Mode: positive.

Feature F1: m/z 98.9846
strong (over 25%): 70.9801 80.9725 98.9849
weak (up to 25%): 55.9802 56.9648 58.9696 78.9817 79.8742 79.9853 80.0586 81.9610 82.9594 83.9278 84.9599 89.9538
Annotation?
Likely inorganic or metal-containing ion. RT = 419 s

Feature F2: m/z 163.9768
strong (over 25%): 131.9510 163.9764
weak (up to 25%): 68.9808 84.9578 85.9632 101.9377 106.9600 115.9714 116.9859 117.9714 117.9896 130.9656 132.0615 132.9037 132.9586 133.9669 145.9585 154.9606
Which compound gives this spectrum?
Likely inorganic or metal-containing ion. This scan alone may not settle the call. RT = 419 s

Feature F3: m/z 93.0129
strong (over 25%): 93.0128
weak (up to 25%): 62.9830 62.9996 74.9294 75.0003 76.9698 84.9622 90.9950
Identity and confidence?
Likely inorganic or metal-containing ion. RT = 426 s

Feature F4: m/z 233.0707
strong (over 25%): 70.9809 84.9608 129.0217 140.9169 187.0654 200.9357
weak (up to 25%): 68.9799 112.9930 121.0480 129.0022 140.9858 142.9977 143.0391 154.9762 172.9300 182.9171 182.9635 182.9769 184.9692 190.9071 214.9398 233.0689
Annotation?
Mass differences fit CH2O2 to 187.0654. RT = 429 s

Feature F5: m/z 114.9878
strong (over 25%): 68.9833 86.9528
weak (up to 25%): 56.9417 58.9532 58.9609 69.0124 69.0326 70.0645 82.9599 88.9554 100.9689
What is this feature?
Likely inorganic or metal-containing ion. RT = 430 s

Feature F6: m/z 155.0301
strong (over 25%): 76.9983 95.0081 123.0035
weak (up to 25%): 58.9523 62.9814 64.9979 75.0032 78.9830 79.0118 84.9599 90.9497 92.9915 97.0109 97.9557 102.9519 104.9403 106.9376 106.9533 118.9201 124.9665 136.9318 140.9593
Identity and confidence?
Mass differences fit CH4O to 123.0035, C2H4O2 to 95.0081. RT = 430 s

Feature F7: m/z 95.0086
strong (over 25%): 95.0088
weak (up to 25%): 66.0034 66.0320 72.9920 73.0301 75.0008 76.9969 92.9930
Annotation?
Mass differences fit H2O to 76.9969. RT = 435 s

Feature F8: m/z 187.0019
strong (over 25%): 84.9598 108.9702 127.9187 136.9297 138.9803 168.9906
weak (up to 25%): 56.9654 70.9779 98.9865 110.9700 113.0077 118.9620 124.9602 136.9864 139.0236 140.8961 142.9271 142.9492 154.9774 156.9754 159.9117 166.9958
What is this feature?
Likely inorganic or metal-containing ion. RT = 435 s

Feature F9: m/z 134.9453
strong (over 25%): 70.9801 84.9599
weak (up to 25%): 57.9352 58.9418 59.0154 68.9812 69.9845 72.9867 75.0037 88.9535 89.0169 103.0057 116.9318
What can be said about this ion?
Likely inorganic or metal-containing ion. RT = 436 s

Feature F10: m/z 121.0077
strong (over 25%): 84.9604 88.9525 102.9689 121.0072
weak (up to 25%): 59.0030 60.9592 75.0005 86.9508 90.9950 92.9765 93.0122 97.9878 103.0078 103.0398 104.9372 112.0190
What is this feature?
Likely inorganic or metal-containing ion. RT = 436 s

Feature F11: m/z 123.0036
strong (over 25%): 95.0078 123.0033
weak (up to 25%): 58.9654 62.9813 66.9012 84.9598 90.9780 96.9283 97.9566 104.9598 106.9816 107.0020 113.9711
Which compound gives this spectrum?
Likely inorganic or metal-containing ion. This scan alone may not settle the call. RT = 438 s

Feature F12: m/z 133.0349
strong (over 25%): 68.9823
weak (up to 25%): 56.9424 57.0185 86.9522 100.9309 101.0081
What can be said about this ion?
Reads as magnesium adduct ion (MgC3H9O4+). RT = 440 s

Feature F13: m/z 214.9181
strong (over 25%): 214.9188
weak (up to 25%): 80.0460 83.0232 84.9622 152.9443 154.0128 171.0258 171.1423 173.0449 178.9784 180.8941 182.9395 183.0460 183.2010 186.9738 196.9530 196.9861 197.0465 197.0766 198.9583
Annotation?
Likely inorganic or metal-containing ion. This scan alone may not settle the call. RT = 441 s

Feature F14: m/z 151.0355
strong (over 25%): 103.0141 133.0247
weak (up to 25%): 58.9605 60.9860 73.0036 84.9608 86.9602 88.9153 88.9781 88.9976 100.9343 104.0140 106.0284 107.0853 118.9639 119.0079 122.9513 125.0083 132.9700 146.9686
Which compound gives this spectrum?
Candidate ion formulas, none certain: C3H7N2O5+ (38% of fragment height). Mass differences fit H2O to 133.0247. RT = 442 s

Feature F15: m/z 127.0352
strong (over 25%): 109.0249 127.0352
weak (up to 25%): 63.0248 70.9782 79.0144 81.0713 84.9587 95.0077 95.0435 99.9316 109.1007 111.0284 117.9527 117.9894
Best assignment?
Reads as magnesium adduct ion (MgC3H7N2O2+). This scan alone may not settle the call. RT = 447 s

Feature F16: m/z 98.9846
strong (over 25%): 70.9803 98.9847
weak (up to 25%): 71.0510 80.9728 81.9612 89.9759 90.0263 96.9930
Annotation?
Likely inorganic or metal-containing ion. This scan alone may not settle the call. RT = 450 s

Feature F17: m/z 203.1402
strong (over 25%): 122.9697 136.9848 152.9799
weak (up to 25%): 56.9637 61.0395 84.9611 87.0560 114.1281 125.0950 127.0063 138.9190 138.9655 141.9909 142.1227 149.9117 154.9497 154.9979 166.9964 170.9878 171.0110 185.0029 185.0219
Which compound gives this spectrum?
Ion formula probably C9H19N2O3+. This spectrum alone may not be enough to confirm it. Much of the strong signal is not assigned to this ion. RT = 455 s

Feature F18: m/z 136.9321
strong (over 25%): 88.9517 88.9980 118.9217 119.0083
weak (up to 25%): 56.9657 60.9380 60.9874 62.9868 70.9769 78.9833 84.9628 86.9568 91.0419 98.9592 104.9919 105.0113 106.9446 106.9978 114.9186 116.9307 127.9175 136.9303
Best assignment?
Likely inorganic or metal-containing ion. RT = 459 s

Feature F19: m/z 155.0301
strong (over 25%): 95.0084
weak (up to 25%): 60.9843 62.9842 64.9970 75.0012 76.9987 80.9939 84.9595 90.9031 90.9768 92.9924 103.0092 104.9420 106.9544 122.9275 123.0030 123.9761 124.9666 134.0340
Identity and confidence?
Mass differences fit CH4O to 123.0030, C2H4O2 to 95.0084. RT = 461 s

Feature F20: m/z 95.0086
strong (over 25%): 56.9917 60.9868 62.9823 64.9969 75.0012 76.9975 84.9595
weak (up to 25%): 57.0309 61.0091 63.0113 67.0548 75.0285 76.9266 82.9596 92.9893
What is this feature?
Mass differences fit H2O to 76.9975, HF to 75.0012, CH2O to 64.9969, CH4O to 62.9823. RT = 466 s

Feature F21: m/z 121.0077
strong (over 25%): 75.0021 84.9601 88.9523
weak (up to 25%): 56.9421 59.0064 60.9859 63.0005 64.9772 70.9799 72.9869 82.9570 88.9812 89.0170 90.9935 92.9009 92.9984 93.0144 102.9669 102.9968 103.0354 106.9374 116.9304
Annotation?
Likely inorganic or metal-containing ion. This scan alone may not settle the call. RT = 467 s

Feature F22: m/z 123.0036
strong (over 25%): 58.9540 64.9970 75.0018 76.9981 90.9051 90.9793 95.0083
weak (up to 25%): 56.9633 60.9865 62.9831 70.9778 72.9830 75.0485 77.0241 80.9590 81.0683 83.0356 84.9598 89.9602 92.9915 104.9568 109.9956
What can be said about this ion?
Mass differences fit CO to 95.0083, CH2O2 to 76.9981. RT = 468 s

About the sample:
Acquired on: 6545 Q-TOF LC/MS
Run type: blank
Data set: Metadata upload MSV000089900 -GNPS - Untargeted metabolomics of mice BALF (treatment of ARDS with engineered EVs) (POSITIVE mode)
